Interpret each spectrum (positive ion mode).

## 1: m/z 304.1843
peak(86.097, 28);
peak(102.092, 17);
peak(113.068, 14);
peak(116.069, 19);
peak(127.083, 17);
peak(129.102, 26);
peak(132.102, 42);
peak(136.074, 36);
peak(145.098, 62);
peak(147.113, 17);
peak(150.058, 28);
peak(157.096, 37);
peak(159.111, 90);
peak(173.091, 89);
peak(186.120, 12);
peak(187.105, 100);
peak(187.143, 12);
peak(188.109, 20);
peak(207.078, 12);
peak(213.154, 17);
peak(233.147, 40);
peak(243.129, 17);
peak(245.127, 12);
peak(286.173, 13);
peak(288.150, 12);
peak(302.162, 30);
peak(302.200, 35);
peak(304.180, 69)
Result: Precursor loses H2O to 286.173. Low-mass fragments fit 116.069 C5H10NO2+, 102.092 C5H12NO+, 86.097 C5H12N+. tR 108 s.

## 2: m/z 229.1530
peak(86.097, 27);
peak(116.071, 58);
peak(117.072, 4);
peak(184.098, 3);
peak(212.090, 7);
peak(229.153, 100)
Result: Ion C11H21N2O3+, likely [M+H]+ of C11H20N2O3; structure open. This scan alone may not settle the call. (p = 0.92). tR 109 s.
Fragment ions: 229.153: C11H21N2O3+ precursor; 116.071: C5H10NO2+

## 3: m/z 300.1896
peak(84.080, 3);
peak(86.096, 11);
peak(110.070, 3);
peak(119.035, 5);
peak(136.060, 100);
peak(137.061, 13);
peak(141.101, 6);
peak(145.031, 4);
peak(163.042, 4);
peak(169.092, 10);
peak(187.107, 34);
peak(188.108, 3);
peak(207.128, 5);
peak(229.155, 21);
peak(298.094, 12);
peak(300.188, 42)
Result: Ion C14H26N3O4+, likely [M+H]+ of C14H25N3O4; structure open. This scan alone may not settle the call. (p = 0.91). tR 109 s.
Fragment ions: 300.188: C14H26N3O4+ precursor; 229.155: C11H21N2O3+; 187.107: C8H15N2O3+; 141.101: C7H13N2O+; 136.060: C4H10NO4+; 86.096: C5H12N+
Chance of each structure for C14H25N3O4 [M+H]+: Ala-Pro-Ile, CCC(C)C(NC(=O)C1CCCN1C(=O)C(C)N)C(=O)O 9%; Ala-Pro-Leu, CC(C)CC(NC(=O)C1CCCN1C(=O)C(C)N)C(=O)O 4%; something else 87%

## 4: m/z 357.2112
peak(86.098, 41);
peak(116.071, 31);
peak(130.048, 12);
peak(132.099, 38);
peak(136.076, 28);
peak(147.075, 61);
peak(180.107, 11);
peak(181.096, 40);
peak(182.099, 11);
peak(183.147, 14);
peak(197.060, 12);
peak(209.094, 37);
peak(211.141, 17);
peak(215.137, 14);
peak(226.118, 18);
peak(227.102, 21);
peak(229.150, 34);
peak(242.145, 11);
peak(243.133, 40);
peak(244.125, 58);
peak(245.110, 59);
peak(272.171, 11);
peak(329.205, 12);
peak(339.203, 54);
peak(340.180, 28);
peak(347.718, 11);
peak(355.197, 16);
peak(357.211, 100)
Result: Best ion formula, uncertain: C16H29N4O5+. (p = 0.83). tR 110 s.
Fragment ions: 357.211: C16H29N4O5+ precursor; 339.203: C16H27N4O4+; 245.110: C10H17N2O5+; 243.133: C11H19N2O4+; 227.102: C10H15N2O4+; 226.118: C10H16N3O3+; 215.137: C10H19N2O3+; 181.096: C9H13N2O2+; 147.075: C5H11N2O3+; 136.076: C8H10NO+; 116.071: C5H10NO2+

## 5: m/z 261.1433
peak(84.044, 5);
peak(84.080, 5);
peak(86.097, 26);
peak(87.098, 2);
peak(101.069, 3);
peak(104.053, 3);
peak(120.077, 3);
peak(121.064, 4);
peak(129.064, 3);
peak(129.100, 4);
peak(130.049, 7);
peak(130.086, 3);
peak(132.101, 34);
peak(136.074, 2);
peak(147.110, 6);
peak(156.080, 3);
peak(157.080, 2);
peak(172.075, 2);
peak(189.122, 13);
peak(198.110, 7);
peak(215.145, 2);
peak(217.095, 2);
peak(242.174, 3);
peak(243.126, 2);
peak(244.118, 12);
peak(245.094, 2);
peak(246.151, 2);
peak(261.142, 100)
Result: [M+H]+ of C11H20N2O5; probably gamma-Glutamylleucine, CC(C)CC(NC(=O)CCC(N)C(=O)O)C(=O)O or a near isomer. Class: Carboxylic acids and derivatives. (p = 0.74). tR 110 s.
Fragment ions: 261.142: C11H21N2O5+ precursor; 244.118: C11H18NO5+; 198.110: C10H16NO3+; 189.122: C8H17N2O3+; 172.075: C11H10NO+; 132.101: C6H14NO2+; 130.086: C6H12NO2+; 130.049: C5H8NO3+; 129.064: C5H9N2O2+; 121.064: C8H9O+; 86.097: C5H12N+; 84.080: C5H10N+; 84.044: C4H6NO+
Chance of each structure for C11H20N2O5 [M+H]+: gamma-Glutamylleucine, CC(C)CC(NC(=O)CCC(N)C(=O)O)C(=O)O 17%; gamma-Glu-Ile, CCC(C)C(NC(=O)CCC(N)C(=O)O)C(=O)O 17%; something else 66%

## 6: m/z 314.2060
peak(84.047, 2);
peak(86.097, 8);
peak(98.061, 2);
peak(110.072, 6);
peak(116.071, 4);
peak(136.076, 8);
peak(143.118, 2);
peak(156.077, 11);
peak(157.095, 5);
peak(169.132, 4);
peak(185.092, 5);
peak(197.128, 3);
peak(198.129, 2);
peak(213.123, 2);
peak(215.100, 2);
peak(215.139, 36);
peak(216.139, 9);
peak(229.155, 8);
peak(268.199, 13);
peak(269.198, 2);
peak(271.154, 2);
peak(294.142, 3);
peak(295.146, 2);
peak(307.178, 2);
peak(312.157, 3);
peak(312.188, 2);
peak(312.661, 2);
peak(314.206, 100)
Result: Ion C15H28N3O4+, likely [M+H]+ of C15H27N3O4; structure open. (p = 0.83). tR 111 s.
Fragment ions: 314.206: C15H28N3O4+ precursor; 268.199: C14H26N3O2+; 229.155: C11H21N2O3+; 216.139: C14H18NO+; 215.139: C10H19N2O3+; 215.100: C9H15N2O4+; 213.123: C10H17N2O3+; 197.128: C10H17N2O2+; 185.092: C8H13N2O3+; 169.132: C9H17N2O+; 143.118: C7H15N2O+; 136.076: C8H10NO+; 116.071: C5H10NO2+; 86.097: C5H12N+

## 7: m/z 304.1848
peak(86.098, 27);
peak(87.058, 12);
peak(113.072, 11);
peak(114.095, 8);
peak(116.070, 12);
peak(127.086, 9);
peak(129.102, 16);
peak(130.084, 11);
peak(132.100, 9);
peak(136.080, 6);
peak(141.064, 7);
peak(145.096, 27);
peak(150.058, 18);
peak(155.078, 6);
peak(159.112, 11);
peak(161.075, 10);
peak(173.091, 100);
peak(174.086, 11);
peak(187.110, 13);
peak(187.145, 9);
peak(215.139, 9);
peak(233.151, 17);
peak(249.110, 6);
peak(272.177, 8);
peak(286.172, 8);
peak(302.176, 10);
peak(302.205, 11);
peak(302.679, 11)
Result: Best ion formula, uncertain: C13H26N3O5+. This ion alone may not settle the call. (p = 0.79). tR 111 s.
Fragment ions: 233.151: C13H19N3O+•; 215.139: C10H19N2O3+; 187.110: C11H13N3+•; 174.086: C6H12N3O3+; 173.091: C7H13N2O3+; 159.112: C7H15N2O2+; 145.096: C6H13N2O2+; 132.100: C6H14NO2+; 130.084: C6H12NO2+; 129.102: C6H13N2O+; 127.086: C6H11N2O+; 116.070: C5H10NO2+

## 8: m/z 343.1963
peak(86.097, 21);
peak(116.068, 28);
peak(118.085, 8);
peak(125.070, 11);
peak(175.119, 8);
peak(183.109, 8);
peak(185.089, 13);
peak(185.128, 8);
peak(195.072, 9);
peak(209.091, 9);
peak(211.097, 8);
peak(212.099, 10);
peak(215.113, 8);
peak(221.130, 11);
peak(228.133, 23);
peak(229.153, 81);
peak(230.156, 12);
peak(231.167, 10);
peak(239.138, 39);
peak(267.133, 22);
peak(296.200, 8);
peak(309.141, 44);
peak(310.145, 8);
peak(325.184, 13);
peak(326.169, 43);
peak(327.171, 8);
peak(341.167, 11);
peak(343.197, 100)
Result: Best ion formula, uncertain: C15H27N4O5+. (p = 0.67). tR 111 s.
Fragment ions: 343.197: C15H27N4O5+ precursor; 326.169: C15H24N3O5+; 325.184: C15H25N4O4+; 267.133: C13H19N2O4+; 239.138: C12H19N2O3+; 229.153: C11H21N2O3+; 228.133: C10H18N3O3+; 215.113: C8H15N4O3+; 209.091: C10H13N2O3+; 195.072: C4H11N4O5+; 185.128: C9H17N2O2+; 125.070: C6H9N2O+; 118.085: C5H12NO2+
Chance of each structure for C15H26N4O5 [M+H]+: Asn-Pro-Ile, CCC(C)C(NC(=O)C1CCCN1C(=O)C(N)CC(N)=O)C(=O)O 8%; Asn-Leu-Pro, CC(C)CC(NC(=O)C(N)CC(N)=O)C(=O)N1CCCC1C(=O)O 5%; something else 87%

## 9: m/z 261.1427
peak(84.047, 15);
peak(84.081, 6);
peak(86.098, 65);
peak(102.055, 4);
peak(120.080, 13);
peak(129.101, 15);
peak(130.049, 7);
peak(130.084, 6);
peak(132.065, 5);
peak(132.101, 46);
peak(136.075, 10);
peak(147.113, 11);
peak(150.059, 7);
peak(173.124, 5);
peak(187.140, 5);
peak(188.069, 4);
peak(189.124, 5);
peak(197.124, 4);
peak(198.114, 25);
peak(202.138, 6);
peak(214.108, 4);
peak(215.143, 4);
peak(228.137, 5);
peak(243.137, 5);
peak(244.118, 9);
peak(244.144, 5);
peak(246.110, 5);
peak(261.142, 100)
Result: [M+H]+ of C11H20N2O5; a weak lead is gamma-Glutamylleucine, CC(C)CC(NC(=O)CCC(N)C(=O)O)C(=O)O or something close to it. tR 112 s.

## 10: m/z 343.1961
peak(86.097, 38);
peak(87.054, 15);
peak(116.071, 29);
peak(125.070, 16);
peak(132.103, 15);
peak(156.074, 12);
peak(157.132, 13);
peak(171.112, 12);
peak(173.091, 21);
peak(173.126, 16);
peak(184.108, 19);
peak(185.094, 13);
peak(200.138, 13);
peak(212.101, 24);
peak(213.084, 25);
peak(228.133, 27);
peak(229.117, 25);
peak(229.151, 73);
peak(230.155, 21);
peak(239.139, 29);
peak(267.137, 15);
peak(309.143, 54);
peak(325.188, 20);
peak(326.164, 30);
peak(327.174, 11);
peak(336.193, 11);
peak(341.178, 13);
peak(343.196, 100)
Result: Best ion formula, uncertain: C15H27N4O5+. (p = 0.84). tR 112 s.
Fragment ions: 343.196: C15H27N4O5+ precursor; 325.188: C15H25N4O4+; 239.139: C12H19N2O3+; 229.117: C10H17N2O4+; 228.133: C10H18N3O3+; 213.084: C9H13N2O4+; 212.101: C9H14N3O3+; 200.138: C9H18N3O2+; 185.094: C11H11N3+•; 173.091: C7H13N2O3+; 171.112: C8H15N2O2+; 157.132: C8H17N2O+; 125.070: C6H9N2O+; 116.071: C5H10NO2+; 87.054: C3H7N2O+; 86.097: C5H12N+
Chance of each structure for C15H26N4O5 [M+H]+: Asn-Pro-Ile, CCC(C)C(NC(=O)C1CCCN1C(=O)C(N)CC(N)=O)C(=O)O 15%; Asn-Ile-Pro, CCC(C)C(NC(=O)C(N)CC(N)=O)C(=O)N1CCCC1C(=O)O 3%; Asn-Leu-Pro, CC(C)CC(NC(=O)C(N)CC(N)=O)C(=O)N1CCCC1C(=O)O 3%; something else 79%

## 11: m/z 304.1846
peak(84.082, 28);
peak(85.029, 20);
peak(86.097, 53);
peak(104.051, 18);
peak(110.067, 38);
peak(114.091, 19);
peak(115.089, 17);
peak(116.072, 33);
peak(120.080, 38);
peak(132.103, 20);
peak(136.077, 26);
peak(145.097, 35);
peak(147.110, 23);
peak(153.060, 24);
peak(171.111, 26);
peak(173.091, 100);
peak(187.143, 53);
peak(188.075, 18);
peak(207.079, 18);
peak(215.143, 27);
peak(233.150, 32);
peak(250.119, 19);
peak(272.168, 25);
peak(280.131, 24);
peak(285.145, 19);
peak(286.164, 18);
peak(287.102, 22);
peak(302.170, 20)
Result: Low-mass fragments fit 120.080 C8H10N+, 86.097 C5H12N+, 85.029 C4H5O2+. Tentative formulas, best first: C13H26N3O5+ 0.09. tR 112 s.

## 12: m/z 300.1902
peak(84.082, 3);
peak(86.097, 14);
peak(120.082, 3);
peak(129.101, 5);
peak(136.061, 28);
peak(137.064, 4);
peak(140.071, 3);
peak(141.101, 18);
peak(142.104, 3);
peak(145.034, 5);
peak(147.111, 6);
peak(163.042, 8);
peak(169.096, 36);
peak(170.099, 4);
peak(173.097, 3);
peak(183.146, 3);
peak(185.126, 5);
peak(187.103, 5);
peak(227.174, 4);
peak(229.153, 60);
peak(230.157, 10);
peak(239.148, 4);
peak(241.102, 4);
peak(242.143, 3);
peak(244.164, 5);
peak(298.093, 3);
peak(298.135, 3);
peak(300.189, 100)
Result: Ion C14H26N3O4+, likely [M+H]+ of C14H25N3O4; structure open. This scan alone may not settle the call. (p = 0.92). tR 113 s.
Fragment ions: 300.189: C14H26N3O4+ precursor; 244.164: C11H22N3O3+; 229.153: C11H21N2O3+; 227.174: C12H23N2O2+; 185.126: C9H17N2O2+; 169.096: C8H13N2O2+; 141.101: C7H13N2O+; 129.101: C6H13N2O+; 86.097: C5H12N+
Chance of each structure for C14H25N3O4 [M+H]+: Ala-Pro-Ile, CCC(C)C(NC(=O)C1CCCN1C(=O)C(C)N)C(=O)O 9%; Ala-Pro-Leu, CC(C)CC(NC(=O)C1CCCN1C(=O)C(C)N)C(=O)O 4%; something else 87%

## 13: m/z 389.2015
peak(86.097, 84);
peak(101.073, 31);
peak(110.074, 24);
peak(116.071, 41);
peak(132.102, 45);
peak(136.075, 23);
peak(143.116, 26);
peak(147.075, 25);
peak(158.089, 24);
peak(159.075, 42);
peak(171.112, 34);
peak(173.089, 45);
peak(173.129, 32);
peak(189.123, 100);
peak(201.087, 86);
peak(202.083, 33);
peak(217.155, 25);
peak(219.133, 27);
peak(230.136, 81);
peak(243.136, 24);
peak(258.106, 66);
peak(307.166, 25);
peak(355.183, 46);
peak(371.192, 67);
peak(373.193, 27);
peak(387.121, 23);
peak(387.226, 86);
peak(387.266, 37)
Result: Precursor loses H2O to 371.192. Low-mass fragments fit 159.075 C6H11N2O3+, 147.075 C5H11N2O3+, 132.102 C6H14NO2+, 116.071 C5H10NO2+, 86.097 C5H12N+. tR 113 s.

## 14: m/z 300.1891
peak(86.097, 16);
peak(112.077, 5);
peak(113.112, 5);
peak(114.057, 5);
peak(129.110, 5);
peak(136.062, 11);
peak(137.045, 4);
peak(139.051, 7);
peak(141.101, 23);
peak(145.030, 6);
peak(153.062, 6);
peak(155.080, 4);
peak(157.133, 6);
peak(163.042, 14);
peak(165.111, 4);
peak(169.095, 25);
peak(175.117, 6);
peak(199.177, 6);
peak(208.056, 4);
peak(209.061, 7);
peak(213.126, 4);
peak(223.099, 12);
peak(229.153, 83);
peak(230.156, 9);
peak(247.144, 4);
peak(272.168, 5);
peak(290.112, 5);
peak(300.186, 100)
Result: Low-mass fragments fit 157.133 C8H17N2O+. Tentative formulas, best first: C14H26N3O4+ 0.16. tR 114 s.

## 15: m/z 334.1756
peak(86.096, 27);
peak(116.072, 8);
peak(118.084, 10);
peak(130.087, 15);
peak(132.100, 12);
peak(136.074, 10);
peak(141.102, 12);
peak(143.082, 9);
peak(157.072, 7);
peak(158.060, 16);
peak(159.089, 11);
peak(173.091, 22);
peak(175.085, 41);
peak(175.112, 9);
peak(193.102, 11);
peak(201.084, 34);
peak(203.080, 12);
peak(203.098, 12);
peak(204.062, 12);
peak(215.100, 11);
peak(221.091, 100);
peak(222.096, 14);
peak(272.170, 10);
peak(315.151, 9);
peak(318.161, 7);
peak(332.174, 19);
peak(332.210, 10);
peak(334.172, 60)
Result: Ion C17H24N3O4+, likely [M+H]+ of C17H23N3O4; structure open. This scan alone may not settle the call. (p = 0.73). tR 114 s.
Fragment ions: 334.172: C17H24N3O4+ precursor; 221.091: C11H13N2O3+; 215.100: C9H15N2O4+; 203.080: C11H11N2O2+; 175.112: C12H15O+; 175.085: C10H11N2O+; 173.091: C7H13N2O3+; 158.060: C10H8NO+; 143.082: C6H11N2O2+; 141.102: C7H13N2O+; 136.074: C8H10NO+; 130.087: C6H12NO2+; 86.096: C5H12N+

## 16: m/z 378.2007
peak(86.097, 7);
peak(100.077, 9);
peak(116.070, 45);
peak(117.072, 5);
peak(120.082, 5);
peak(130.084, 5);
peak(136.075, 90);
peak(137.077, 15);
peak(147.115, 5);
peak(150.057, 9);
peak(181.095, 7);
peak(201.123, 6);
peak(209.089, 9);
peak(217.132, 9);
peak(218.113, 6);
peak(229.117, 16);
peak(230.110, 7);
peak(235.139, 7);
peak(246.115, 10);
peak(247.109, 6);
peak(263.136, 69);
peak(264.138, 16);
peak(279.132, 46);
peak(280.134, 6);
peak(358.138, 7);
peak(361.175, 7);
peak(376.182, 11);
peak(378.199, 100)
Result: [M+H]+ of C19H27N3O5; a weak lead is Val-Tyr-Pro, CC(C)C(N)C(=O)NC(Cc1ccc(O)cc1)C(=O)N1CCCC1C(=O)O or something close to it. Class: Carboxylic acids and derivatives. (p = 0.52). tR 114 s.
Fragment ions: 378.199: C19H28N3O5+ precursor; 361.175: C19H25N2O5+; 279.132: C14H19N2O4+; 263.136: C14H19N2O3+; 246.115: C17H14N2+•; 229.117: C10H17N2O4+; 218.113: C8H16N3O4+; 217.132: C13H17N2O+; 201.123: C9H17N2O3+; 181.095: C9H13N2O2+; 136.075: C8H10NO+; 116.070: C5H10NO2+
Chance of each structure for C19H27N3O5 [M+H]+: Val-Tyr-Pro, CC(C)C(N)C(=O)NC(Cc1ccc(O)cc1)C(=O)N1CCCC1C(=O)O 13%; NCCCCC(=O)NC(Cc1ccc(O)cc1)C(=O)N1CCCC1C(=O)O (in silico) 11%; Tyr-Val-Pro, CC(C)C(NC(=O)C(N)Cc1ccc(O)cc1)C(=O)N1CCCC1C(=O)O 7%; something else 69%

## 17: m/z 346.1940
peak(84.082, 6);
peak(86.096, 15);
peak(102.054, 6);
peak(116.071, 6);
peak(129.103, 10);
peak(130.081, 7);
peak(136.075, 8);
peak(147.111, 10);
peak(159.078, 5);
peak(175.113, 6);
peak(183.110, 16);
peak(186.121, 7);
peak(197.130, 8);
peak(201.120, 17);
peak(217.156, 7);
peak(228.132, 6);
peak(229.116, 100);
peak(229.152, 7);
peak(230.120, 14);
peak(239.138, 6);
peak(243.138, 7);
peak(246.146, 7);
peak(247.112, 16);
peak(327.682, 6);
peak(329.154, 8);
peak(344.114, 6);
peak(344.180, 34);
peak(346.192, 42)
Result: Ion C15H28N3O6+, likely [M+H]+ of C15H27N3O6; structure open. (p = 0.88). tR 115 s.
Fragment ions: 346.192: C15H28N3O6+ precursor; 239.138: C12H19N2O3+; 229.152: C11H21N2O3+; 229.116: C10H17N2O4+; 228.132: C10H18N3O3+; 136.075: C8H10NO+; 116.071: C5H10NO2+; 102.054: C4H8NO2+; 86.096: C5H12N+

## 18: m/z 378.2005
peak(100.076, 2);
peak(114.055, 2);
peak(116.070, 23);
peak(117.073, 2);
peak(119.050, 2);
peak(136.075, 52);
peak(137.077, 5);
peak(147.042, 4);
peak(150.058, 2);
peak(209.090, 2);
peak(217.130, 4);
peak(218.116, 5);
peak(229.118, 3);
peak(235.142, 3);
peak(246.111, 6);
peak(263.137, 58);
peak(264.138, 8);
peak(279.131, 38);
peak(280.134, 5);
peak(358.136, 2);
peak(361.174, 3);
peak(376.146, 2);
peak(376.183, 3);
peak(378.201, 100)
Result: [M+H]+ of C19H27N3O5; a weak lead is Val-Tyr-Pro, CC(C)C(N)C(=O)NC(Cc1ccc(O)cc1)C(=O)N1CCCC1C(=O)O or something close to it. Class: Carboxylic acids and derivatives. (p = 0.52). tR 116 s.
Fragment ions: 378.201: C19H28N3O5+ precursor; 361.174: C19H25N2O5+; 279.131: C14H19N2O4+; 263.137: C14H19N2O3+; 246.111: C14H16NO3+; 235.142: C13H19N2O2+; 229.118: C10H17N2O4+; 218.116: C13H16NO2+; 136.075: C8H10NO+; 116.070: C5H10NO2+
Chance of each structure for C19H27N3O5 [M+H]+: Val-Tyr-Pro, CC(C)C(N)C(=O)NC(Cc1ccc(O)cc1)C(=O)N1CCCC1C(=O)O 13%; NCCCCC(=O)NC(Cc1ccc(O)cc1)C(=O)N1CCCC1C(=O)O (in silico) 11%; Tyr-Val-Pro, CC(C)C(NC(=O)C(N)Cc1ccc(O)cc1)C(=O)N1CCCC1C(=O)O 7%; something else 69%

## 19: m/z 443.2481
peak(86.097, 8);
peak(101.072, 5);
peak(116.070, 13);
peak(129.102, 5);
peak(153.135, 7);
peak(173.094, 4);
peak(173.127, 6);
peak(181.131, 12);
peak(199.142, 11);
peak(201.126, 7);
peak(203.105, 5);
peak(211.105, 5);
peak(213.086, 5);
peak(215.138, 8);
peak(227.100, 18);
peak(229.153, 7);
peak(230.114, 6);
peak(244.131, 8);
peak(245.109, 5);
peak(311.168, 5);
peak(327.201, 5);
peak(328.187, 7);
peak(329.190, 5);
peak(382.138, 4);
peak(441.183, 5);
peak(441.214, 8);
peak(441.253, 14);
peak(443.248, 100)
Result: Ion C20H35N4O7+, likely [M+H]+ of C20H34N4O7; structure open. This scan alone may not settle the call. (p = 0.75). tR 116 s.
Fragment ions: 443.248: C20H35N4O7+ precursor; 327.201: C15H27N4O4+; 311.168: C14H23N4O4+; 245.109: C5H17N4O7+; 229.153: C11H21N2O3+; 227.100: C10H15N2O4+; 215.138: C10H19N2O3+; 213.086: C9H13N2O4+; 203.105: C13H15O2+; 201.126: C14H17O+; 173.127: C8H17N2O2+; 173.094: C10H11N3+•; 129.102: C6H13N2O+; 116.070: C5H10NO2+; 86.097: C5H12N+

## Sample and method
Sample origin: Mus musculus
Acquired on: maXis
Study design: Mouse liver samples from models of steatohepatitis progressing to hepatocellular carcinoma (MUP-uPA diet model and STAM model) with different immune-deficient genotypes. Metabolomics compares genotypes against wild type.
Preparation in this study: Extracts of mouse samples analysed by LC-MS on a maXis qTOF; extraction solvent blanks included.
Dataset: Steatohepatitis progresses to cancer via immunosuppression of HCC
Keywords: HCC, NAFLD, NASH
MassIVE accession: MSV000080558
